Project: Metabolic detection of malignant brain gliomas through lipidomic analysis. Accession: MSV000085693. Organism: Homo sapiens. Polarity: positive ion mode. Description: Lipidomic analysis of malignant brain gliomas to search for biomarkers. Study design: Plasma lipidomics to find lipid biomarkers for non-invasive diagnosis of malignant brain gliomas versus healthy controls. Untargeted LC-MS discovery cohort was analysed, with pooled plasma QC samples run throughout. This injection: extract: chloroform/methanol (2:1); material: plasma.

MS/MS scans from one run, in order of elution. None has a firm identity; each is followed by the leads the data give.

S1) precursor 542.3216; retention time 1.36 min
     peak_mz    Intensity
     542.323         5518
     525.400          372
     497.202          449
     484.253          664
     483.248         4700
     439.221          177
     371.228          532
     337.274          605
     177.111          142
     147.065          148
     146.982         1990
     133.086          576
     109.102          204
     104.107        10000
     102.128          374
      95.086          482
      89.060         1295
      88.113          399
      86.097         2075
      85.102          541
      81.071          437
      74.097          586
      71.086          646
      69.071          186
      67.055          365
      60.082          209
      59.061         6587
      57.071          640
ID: C26H50NNaO7P+; most likely C26H50NO7P as [M+Na]+. No structure assigned.
Annotated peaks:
m/z 57.071 C4H9+
m/z 71.086 C5H11+
m/z 74.097 C4H12N+
m/z 81.071 C6H9+
m/z 85.102 C6H13+
m/z 86.097 C5H12N+
m/z 95.086 C7H11+
m/z 104.107 C5H14NO+
m/z 146.982 C2H5NaO4P+
m/z 483.248 C23H41NaO7P+
m/z 542.323 C26H50NNaO7P+ (precursor)

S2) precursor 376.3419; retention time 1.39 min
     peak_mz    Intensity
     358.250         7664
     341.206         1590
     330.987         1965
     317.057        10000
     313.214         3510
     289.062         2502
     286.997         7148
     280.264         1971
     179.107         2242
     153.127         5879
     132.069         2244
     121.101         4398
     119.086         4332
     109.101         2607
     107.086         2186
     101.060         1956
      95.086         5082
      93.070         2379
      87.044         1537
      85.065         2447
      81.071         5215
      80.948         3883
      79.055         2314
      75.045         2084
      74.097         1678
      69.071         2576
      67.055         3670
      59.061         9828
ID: Tentative composition C21H46NO4+. This spectrum alone may not be enough to confirm it.
Annotated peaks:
m/z 67.055 C5H7+
m/z 69.071 C5H9+
m/z 75.045 C3H7O2+
m/z 79.055 C6H7+
m/z 81.071 C6H9+
m/z 85.065 C5H9O+
m/z 87.044 C4H7O2+
m/z 93.070 C7H9+
m/z 95.086 C7H11+
m/z 101.060 C5H9O2+
m/z 107.086 C8H11+
m/z 109.101 C8H13+
m/z 119.086 C9H11+
m/z 121.101 C9H13+
m/z 153.127 C10H17O+
m/z 280.264 C18H34NO+

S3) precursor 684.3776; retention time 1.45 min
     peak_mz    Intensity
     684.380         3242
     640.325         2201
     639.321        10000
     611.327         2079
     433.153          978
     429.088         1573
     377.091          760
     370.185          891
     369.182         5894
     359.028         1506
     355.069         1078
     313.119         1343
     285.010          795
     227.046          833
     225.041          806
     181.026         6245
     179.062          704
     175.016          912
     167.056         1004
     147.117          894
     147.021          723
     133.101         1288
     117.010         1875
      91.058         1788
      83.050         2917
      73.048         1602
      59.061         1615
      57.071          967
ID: Mass differences fit C2H7N to 639.321. Small ions: 147.117 C11H15+, 133.101 C10H13+, 59.061 C2H7N2+, 57.071 C4H9+.

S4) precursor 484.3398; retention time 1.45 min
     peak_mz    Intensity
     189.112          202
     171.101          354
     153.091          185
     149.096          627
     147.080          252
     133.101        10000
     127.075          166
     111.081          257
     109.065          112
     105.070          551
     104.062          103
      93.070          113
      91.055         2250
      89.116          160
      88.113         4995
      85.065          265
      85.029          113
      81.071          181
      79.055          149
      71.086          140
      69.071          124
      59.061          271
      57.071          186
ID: Ranked ion formulas (unconfirmed): C30H46NO4+ 0.53; C23H51NO7P+ 0.10. Under C30H46NO4+: assigned ions: 149.096 C10H13O+, 133.101 C10H13+, 105.070 C8H9+, 91.055 C7H7+, 88.113 C5H14N+.

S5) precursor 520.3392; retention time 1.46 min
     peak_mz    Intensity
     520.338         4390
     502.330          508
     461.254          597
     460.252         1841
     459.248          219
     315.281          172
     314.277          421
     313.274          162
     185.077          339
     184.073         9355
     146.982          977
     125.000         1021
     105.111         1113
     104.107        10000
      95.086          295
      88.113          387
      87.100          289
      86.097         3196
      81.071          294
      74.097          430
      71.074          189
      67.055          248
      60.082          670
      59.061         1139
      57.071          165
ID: Tentatively the lipid LPC 18:2 (C26H50NO7P, [M+H]+).
Annotated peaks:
m/z 60.082 C3H10N+
m/z 74.097 C4H12N+
m/z 86.097 C5H12N+
m/z 104.107 C5H14NO+
m/z 125.000 C2H6O4P+
m/z 184.073 C5H15NO4P+
m/z 502.330 C26H49NO6P+
m/z 520.338 C26H51NO7P+ (precursor)

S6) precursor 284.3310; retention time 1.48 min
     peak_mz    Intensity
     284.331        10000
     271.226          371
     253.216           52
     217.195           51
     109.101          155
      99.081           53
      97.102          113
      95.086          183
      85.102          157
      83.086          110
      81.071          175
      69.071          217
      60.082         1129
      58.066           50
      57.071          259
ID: [M]+ of C19H42N; a weak lead is cetrimonium, CCCCCCCCCCCCCCCC[N+](C)(C)C or something close to it.
Possible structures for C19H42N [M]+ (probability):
59% cetrimonium, CCCCCCCCCCCCCCCC[N+](C)(C)C
4% trimethyl(4,8,12-trimethyltridecyl)azanium, CC(C)CCCC(C)CCCC(C)CCC[N+](C)(C)C
37% none of these
Annotated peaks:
m/z 57.071 C4H9+
m/z 58.066 C3H8N+
m/z 60.082 C3H10N+
m/z 69.071 C5H9+
m/z 83.086 C6H11+
m/z 85.102 C6H13+
m/z 97.102 C7H13+
m/z 284.331 C19H42N+ (precursor)

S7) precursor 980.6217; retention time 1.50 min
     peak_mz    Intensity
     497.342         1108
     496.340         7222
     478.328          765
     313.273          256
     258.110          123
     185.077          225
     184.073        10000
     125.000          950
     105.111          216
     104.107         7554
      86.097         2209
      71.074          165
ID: Small ions: 104.107 C5H14NO+, 86.097 C5H12N+.

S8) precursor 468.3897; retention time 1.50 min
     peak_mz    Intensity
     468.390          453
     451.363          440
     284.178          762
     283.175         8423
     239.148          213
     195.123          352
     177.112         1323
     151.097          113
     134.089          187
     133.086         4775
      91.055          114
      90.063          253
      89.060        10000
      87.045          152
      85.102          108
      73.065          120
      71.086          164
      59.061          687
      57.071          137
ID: C24H54NO7+; most likely C24H50O7 as [M+NH4]+. No structure assigned.
Possible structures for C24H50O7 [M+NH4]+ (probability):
14% Hexaethylene glycol monododecyl ether, CCCCCCCCCCCCOCCOCCOCCOCCOCCOCCO
10% CCCCCCCCCCC(C)OCCOCCOCCOCCOCCOCCO (in silico)
5% CC(C)CC(C)CC(CC(C)C)OCCOCCOCCOCCOCCOCCO
71% none of these
Annotated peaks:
m/z 283.175 C12H27O7+
m/z 451.363 C24H51O7+
m/z 468.390 C24H54NO7+ (precursor)

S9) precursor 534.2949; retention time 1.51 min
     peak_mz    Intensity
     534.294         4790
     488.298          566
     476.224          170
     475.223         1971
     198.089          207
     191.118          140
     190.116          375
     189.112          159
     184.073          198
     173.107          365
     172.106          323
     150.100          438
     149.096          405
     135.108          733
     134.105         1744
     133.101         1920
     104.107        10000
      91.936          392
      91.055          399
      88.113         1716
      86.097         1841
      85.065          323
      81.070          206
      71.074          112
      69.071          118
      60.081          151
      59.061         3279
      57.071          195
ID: Likely the lipid LPC 16:0 (C24H50NO7P, [M+K]+).
Annotated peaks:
m/z 86.097 C5H12N+
m/z 88.113 C5H14N+
m/z 104.107 C5H14NO+
m/z 133.101 C10H13+
m/z 149.096 C10H13O+
m/z 475.223 C21H41KO7P+
m/z 534.294 C24H50KNO7P+ (precursor)

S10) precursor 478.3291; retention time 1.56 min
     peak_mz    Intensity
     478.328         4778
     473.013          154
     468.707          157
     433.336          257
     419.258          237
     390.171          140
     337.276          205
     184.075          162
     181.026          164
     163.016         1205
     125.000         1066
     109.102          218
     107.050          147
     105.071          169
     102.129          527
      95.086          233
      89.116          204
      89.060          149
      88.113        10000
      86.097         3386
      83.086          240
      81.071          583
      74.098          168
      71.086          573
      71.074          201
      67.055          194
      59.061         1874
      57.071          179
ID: Tentatively the lipid LPC 16:0 (C24H50NO7P, [M+H-H2O]+).
Annotated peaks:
m/z 71.086 C5H11+
m/z 81.071 C6H9+
m/z 86.097 C5H12N+
m/z 88.113 C5H14N+
m/z 102.129 C6H16N+
m/z 125.000 C2H6O4P+
m/z 163.016 C5H8O4P+
m/z 478.328 C24H49NO6P+ (precursor)

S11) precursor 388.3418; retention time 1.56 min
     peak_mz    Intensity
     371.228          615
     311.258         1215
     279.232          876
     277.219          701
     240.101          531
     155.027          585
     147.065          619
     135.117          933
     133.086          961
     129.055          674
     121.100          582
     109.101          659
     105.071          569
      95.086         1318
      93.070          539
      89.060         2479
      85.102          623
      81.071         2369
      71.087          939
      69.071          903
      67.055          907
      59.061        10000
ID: Small ions: 135.117 C10H15+, 109.101 C8H13+, 105.071 C8H9+, 95.086 C7H11+, 93.070 C7H9+, 89.060 C4H9O2+, 85.102 C6H13+, 81.071 C6H9+, 71.087 C5H11+, 69.071 C5H9+, 67.055 C5H7+, 59.061 C2H7N2+.

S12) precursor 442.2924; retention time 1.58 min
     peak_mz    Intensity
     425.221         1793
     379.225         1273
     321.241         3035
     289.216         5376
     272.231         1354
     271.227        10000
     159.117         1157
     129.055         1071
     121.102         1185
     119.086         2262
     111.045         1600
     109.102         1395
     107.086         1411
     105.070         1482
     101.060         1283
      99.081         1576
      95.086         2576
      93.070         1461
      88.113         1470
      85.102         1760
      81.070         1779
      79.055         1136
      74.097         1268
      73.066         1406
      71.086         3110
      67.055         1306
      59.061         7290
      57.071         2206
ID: Tentative composition C20H45NO7P+.
Annotated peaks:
m/z 57.071 C4H9+
m/z 67.055 C5H7+
m/z 71.086 C5H11+
m/z 73.066 C4H9O+
m/z 79.055 C6H7+
m/z 81.070 C6H9+
m/z 85.102 C6H13+
m/z 93.070 C7H9+
m/z 95.086 C7H11+
m/z 99.081 C6H11O+
m/z 101.060 C5H9O2+
m/z 105.070 C8H9+
m/z 107.086 C8H11+
m/z 109.102 C8H13+
m/z 111.045 C6H7O2+
m/z 119.086 C9H11+
m/z 121.102 C9H13+
m/z 129.055 C6H9O3+
m/z 159.117 C12H15+
m/z 271.227 C16H31O3+
m/z 289.216 C19H29O2+
m/z 379.225 C18H36O6P+

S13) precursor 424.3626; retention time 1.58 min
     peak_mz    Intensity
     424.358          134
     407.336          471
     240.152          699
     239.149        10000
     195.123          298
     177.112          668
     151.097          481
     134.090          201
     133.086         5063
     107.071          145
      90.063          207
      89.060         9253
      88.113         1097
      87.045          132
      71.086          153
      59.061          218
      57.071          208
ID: [M+NH4]+ of C22H46O6; probably Laureth-5, CCCCCCCCCCCCOCCOCCOCCOCCOCCO or a near isomer. Class: Organooxygen compounds.
Possible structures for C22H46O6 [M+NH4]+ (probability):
49% Laureth-5, CCCCCCCCCCCCOCCOCCOCCOCCOCCO
17% CCCCCCCCCCC(C)OCCOCCOCCOCCOCCO
9% CCCCCCCCCC(CC)OCCOCCOCCOCCOCCO
4% CCCCCCCC(CCCC)OCCOCCOCCOCCOCCO
21% none of these
Annotated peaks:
m/z 151.097 C6H15O4+
m/z 239.149 C10H23O6+
m/z 407.336 C22H47O6+

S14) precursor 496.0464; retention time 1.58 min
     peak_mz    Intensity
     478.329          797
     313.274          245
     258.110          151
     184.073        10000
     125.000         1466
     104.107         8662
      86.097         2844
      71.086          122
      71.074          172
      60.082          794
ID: Small ions: 104.107 C5H14NO+, 86.097 C5H12N+, 60.082 C3H10N+.

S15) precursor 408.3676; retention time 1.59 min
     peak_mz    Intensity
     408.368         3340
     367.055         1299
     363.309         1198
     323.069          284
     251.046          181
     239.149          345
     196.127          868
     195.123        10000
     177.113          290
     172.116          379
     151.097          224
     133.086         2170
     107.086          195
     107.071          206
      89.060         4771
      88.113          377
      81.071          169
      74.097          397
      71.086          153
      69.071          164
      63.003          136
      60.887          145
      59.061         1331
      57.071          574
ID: C22H50NO5+; most likely C22H46O5 as [M+NH4]+. No structure assigned. Class: Organooxygen compounds.
Possible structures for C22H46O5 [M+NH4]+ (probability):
21% 2-[2-[2-(2-tetradecoxyethoxy)ethoxy]ethoxy]ethanol, CCCCCCCCCCCCCCOCCOCCOCCOCCO
3% CCCCCCCCCCCCC(C)OCCOCCOCCOCCO (in silico)
76% none of these
Annotated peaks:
m/z 57.071 C4H9+
m/z 195.123 C8H19O5+
m/z 363.309 C20H43O5+
m/z 408.368 C22H50NO5+ (precursor)
